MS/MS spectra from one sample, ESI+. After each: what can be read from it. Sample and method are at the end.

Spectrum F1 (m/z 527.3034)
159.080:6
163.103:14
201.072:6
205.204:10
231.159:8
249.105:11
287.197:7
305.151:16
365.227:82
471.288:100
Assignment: Ion formula probably C31H43O7+. A better scan would help confirm this. Some main peaks are unassigned, so the spectrum may be mixed. Elutes at 13.2 min.

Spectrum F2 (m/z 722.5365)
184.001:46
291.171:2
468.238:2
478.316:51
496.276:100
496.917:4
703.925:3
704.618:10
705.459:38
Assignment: Ion formula probably C38H77NO9P+. A better scan would help confirm this. Elutes at 13.2 min.

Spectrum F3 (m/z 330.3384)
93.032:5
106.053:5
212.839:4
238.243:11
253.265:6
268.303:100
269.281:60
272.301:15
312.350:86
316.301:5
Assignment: Ion formula probably C20H44NO2+. A better scan would help confirm this. Some main peaks are unassigned, so the spectrum may be mixed. Elutes at 13.4 min.

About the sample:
Source: Homo sapiens
MS platform: LTQ Orbitrap Velos
Study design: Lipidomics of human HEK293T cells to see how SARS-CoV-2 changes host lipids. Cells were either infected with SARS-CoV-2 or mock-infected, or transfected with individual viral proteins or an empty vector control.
Material: cells
Time: 48 h
Strain: HEK293T
Treatment: viral protein NSP1 plasmid
Study: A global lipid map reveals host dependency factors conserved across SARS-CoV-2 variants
